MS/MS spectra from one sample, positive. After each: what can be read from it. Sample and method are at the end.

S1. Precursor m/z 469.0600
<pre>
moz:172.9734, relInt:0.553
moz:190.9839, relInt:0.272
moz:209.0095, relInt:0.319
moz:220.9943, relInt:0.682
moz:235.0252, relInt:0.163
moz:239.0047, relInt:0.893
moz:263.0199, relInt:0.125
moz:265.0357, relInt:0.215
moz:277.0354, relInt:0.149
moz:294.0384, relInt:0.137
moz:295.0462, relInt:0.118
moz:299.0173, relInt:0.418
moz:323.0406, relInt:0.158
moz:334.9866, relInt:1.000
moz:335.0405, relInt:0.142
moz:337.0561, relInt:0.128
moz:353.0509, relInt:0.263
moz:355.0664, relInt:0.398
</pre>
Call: Likely metal adduct ion. (p = 0.51). Eluted at 365 s.

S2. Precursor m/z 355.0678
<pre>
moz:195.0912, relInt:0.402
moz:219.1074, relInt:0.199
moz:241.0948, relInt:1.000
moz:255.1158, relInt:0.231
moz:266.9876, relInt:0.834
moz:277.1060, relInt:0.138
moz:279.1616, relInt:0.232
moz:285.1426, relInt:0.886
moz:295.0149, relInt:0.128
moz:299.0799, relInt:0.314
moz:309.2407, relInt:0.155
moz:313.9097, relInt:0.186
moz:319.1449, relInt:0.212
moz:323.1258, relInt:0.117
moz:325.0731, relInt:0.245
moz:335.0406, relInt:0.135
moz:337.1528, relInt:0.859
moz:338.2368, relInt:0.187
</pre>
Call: Likely siloxane background ion. This scan alone may not settle the call. (p = 0.93). Eluted at 368 s.

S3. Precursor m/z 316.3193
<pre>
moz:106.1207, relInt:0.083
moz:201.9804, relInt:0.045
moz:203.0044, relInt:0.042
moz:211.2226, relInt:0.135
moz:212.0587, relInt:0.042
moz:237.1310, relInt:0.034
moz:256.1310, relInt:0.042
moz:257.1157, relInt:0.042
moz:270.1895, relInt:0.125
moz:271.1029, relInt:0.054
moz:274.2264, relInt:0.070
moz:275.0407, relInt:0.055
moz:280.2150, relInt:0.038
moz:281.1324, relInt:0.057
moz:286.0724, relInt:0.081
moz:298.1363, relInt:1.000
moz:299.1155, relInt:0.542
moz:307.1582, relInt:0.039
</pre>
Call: Ion formula probably C19H42NO2+. Some main peaks are unassigned, so the spectrum may be mixed. Eluted at 370 s.

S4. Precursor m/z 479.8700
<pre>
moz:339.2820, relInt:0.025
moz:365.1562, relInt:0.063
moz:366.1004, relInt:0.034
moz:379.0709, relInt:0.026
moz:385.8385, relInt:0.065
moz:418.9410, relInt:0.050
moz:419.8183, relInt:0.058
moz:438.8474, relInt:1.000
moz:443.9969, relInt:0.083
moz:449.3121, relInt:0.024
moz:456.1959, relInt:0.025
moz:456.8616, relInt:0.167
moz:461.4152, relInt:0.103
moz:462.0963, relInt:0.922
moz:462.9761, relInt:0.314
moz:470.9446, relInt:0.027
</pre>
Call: Likely inorganic or metal-containing ion. This scan alone may not settle the call. (p = 0.78). Eluted at 371 s.

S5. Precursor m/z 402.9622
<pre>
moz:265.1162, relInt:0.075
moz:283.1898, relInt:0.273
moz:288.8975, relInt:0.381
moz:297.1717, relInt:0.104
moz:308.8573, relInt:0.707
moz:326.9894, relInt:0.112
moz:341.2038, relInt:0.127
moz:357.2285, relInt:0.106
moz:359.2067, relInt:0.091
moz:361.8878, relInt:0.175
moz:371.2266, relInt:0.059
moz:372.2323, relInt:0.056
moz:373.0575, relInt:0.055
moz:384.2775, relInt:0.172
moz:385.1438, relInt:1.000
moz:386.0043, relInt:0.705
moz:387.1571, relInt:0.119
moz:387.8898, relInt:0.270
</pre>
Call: Likely inorganic or metal-containing ion. This scan alone may not settle the call. (p = 0.78). Eluted at 373 s.

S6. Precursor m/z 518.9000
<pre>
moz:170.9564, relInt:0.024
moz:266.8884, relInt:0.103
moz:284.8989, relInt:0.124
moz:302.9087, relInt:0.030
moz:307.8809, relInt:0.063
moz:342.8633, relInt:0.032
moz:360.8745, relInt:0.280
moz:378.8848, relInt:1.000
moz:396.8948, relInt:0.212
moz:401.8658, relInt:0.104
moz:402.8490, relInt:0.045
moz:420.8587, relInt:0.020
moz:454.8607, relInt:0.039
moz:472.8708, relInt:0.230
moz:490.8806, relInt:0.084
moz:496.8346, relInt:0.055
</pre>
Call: Likely inorganic or metal-containing ion. (p = 0.80). Eluted at 375 s.

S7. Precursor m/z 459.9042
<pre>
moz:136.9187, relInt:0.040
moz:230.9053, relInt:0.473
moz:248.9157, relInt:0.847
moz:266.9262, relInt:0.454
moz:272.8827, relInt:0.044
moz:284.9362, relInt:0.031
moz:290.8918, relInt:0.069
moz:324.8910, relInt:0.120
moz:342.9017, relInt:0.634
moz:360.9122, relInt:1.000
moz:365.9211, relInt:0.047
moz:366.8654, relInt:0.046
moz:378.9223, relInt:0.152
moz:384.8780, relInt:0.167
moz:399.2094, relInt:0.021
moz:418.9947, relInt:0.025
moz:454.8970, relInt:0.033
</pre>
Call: Likely inorganic or metal-containing ion. (p = 0.80). Eluted at 377 s.

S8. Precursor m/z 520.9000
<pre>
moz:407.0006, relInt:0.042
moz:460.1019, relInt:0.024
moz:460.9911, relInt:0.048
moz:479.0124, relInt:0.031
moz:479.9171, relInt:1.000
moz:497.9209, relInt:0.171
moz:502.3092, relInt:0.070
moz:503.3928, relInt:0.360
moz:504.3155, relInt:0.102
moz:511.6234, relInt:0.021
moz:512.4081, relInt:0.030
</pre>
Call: Likely inorganic or metal-containing ion. This scan alone may not settle the call. (p = 0.78). Eluted at 380 s.

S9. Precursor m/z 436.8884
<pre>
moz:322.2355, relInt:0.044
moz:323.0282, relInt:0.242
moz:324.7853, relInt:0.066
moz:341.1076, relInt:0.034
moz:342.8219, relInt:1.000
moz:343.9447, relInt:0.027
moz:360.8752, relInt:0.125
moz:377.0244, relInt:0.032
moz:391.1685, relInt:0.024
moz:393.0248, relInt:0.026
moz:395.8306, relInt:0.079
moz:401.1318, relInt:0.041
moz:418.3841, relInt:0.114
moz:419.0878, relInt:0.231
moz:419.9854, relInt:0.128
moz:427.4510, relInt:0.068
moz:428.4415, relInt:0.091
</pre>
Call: Likely inorganic or metal-containing ion. This scan alone may not settle the call. (p = 0.78). Eluted at 383 s.

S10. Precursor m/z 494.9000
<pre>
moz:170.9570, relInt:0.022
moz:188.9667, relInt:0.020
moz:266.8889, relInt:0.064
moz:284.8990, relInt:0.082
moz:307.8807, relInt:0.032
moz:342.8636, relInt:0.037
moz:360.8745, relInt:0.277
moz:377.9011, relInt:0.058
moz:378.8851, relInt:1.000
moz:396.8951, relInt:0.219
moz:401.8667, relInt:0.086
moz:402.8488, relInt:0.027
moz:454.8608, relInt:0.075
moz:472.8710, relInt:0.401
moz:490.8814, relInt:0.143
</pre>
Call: Likely inorganic or metal-containing ion. (p = 0.80). Eluted at 387 s.

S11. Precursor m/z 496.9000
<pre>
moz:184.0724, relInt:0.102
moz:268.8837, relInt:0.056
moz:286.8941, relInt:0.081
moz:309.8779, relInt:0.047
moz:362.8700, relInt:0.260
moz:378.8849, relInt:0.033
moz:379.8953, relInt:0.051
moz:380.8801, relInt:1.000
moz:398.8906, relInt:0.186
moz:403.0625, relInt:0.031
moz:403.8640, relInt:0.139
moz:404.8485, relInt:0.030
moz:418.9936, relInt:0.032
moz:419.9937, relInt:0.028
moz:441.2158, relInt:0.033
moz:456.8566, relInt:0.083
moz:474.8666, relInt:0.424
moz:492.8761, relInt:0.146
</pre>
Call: Likely inorganic or metal-containing ion. (p = 0.80). Eluted at 390 s.

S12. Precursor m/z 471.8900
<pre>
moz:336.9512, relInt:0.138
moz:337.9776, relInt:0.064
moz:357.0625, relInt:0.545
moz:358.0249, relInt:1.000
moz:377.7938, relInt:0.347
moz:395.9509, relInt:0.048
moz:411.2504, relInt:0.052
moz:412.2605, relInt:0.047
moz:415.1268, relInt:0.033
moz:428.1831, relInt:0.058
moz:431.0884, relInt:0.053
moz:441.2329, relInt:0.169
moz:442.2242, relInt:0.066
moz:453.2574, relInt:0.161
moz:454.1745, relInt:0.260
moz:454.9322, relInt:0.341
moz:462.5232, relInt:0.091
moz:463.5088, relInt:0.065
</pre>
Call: Likely inorganic or metal-containing ion. This scan alone may not settle the call. (p = 0.78). Eluted at 393 s.

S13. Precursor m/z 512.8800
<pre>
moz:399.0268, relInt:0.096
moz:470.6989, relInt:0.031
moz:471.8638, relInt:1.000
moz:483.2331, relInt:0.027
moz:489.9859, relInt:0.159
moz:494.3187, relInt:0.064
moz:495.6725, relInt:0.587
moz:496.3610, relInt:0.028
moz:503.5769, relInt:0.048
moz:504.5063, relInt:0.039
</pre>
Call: Likely inorganic or metal-containing ion. This scan alone may not settle the call. (p = 0.78). Eluted at 395 s.

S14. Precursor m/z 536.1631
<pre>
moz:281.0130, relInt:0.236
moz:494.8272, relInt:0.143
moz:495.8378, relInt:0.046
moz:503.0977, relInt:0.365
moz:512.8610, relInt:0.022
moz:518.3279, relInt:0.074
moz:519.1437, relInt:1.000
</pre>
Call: Likely siloxane background ion. This scan alone may not settle the call. (p = 0.93). Eluted at 397 s.

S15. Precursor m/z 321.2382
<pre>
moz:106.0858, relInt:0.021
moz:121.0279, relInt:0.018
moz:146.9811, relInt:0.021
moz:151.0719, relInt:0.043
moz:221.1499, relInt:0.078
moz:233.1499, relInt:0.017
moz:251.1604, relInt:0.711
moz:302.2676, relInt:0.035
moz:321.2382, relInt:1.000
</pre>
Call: Ion formula probably C18H34NaO3+. This scan alone may not settle the call. (p = 0.81). Eluted at 408 s.
Annotated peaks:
- 321.2382: C18H34NaO3+ precursor
- 251.1604: C13H24NaO3+ loss of C5H10
- 221.1499: C12H22NaO2+ loss of C6H12O
- 151.0719: C7H12NaO2+ loss of C11H22O

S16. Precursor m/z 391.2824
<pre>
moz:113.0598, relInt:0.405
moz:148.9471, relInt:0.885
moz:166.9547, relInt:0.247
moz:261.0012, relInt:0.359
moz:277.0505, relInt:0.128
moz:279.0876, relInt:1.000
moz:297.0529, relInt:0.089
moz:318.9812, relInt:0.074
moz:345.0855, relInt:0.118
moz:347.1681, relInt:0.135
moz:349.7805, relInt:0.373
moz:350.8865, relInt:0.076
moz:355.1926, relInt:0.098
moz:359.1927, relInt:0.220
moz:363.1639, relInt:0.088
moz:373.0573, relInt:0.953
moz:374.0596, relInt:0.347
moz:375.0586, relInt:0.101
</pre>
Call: Ion formula probably C24H39O4+. Some main peaks are unassigned, so the spectrum may be mixed. Eluted at 411 s.

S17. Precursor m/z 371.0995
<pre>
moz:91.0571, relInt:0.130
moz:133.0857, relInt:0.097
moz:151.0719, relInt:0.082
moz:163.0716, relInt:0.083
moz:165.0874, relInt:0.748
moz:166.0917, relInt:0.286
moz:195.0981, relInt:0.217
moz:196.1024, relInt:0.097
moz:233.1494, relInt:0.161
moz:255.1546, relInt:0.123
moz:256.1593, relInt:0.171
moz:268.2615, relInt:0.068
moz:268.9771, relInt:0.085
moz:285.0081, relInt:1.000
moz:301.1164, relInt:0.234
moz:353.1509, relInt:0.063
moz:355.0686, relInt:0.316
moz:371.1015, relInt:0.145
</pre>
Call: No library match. No confident formula. By mass alone: 133.0857 C6H13O3+. Eluted at 411 s.

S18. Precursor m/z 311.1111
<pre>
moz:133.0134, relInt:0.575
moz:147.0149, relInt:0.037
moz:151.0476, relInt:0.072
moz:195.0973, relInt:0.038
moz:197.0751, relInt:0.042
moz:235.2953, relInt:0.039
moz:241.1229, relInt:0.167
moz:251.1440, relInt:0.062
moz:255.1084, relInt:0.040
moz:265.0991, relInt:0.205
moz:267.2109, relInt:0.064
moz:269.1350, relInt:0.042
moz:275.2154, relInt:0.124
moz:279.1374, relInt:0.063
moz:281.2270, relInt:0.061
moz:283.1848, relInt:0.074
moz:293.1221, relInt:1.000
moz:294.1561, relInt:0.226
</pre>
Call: Ion formula probably C16H15N4O3+. This scan alone may not settle the call. Some main peaks are unassigned, so the spectrum may be mixed. Eluted at 421 s.

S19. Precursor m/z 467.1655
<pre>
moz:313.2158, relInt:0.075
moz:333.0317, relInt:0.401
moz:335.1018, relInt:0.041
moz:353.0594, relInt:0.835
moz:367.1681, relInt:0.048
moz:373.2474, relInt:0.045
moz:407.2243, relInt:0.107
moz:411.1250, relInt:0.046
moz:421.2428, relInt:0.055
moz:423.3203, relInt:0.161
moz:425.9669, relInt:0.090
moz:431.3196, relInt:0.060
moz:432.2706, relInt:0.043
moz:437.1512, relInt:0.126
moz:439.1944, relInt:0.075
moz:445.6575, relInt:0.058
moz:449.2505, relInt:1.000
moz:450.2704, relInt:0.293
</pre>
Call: Ion formula probably C24H28NaO8+. Some main peaks are unassigned, so the spectrum may be mixed. Eluted at 423 s.

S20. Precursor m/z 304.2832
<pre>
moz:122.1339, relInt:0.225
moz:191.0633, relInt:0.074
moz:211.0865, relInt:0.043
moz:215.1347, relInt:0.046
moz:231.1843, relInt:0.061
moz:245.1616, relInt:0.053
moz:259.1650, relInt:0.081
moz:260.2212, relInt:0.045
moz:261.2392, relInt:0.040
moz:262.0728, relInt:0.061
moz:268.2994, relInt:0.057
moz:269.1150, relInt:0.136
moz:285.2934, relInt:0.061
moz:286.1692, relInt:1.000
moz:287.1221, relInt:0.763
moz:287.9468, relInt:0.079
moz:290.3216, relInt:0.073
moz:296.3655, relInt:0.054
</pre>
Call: Ion formula C17H38NO3+; adduct and structure open. This scan alone may not settle the call. Some main peaks are unassigned, so the spectrum may be mixed. Eluted at 425 s.

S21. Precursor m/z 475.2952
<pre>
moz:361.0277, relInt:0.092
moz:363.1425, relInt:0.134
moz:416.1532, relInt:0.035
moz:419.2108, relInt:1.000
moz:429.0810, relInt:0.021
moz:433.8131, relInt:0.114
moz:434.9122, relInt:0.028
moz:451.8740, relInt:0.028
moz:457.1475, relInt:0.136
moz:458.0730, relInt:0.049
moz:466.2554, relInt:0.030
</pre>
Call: Ion formula probably C28H44O4P+. This scan alone may not settle the call. Some main peaks are unassigned, so the spectrum may be mixed. Eluted at 426 s.

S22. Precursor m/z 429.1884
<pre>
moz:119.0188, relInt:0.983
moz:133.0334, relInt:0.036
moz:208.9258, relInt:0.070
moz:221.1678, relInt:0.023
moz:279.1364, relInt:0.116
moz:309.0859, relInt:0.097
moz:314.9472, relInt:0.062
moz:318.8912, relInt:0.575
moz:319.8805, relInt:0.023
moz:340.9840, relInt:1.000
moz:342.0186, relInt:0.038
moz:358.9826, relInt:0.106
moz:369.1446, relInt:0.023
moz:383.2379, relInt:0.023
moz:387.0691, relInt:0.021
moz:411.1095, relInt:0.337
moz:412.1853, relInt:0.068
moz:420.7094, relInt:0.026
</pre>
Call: Likely metal adduct ion. This scan alone may not settle the call. (p = 0.95). Eluted at 429 s.

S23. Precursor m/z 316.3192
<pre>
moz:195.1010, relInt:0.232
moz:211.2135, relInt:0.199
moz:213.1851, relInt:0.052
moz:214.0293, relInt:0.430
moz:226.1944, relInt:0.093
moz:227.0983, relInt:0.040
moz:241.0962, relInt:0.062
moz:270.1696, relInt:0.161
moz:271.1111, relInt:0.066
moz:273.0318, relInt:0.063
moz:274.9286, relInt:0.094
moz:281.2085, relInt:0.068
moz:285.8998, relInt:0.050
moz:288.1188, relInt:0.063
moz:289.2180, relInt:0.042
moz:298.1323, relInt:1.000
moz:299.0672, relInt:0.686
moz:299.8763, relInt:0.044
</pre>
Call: Ion formula probably C19H42NO2+. Some main peaks are unassigned, so the spectrum may be mixed. Eluted at 430 s.

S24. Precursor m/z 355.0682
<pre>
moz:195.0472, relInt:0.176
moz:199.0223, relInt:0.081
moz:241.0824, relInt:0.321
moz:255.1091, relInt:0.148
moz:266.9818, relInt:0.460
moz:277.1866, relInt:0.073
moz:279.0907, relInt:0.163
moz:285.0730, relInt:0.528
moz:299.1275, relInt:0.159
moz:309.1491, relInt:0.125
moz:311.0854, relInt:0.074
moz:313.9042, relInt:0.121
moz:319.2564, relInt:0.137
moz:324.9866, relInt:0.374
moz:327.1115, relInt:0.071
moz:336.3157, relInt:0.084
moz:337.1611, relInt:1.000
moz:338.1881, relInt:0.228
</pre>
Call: Likely siloxane background ion. This scan alone may not settle the call. (p = 0.93). Eluted at 433 s.

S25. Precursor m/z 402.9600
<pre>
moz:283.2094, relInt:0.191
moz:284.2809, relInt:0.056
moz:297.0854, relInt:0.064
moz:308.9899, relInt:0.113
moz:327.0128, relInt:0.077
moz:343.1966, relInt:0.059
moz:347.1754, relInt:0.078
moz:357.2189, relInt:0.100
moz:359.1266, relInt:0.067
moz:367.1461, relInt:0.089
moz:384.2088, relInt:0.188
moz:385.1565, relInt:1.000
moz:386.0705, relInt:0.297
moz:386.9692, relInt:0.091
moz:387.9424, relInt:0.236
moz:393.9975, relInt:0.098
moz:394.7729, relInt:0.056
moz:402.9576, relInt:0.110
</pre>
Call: Likely inorganic or metal-containing ion. This scan alone may not settle the call. (p = 0.67). Eluted at 437 s.

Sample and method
Sample origin: Homo sapiens
Mass spectrometer: LTQ Orbitrap Velos
Preparation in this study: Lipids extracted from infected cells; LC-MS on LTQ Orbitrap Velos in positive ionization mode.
This injection: material: cells; strain: 2B4; time: 36 h post-infection; treatment: icSARS-CoV infection; method: lipidomics, positive ionization, LTQ Orbitrap Velos; dose: MOI 5
Data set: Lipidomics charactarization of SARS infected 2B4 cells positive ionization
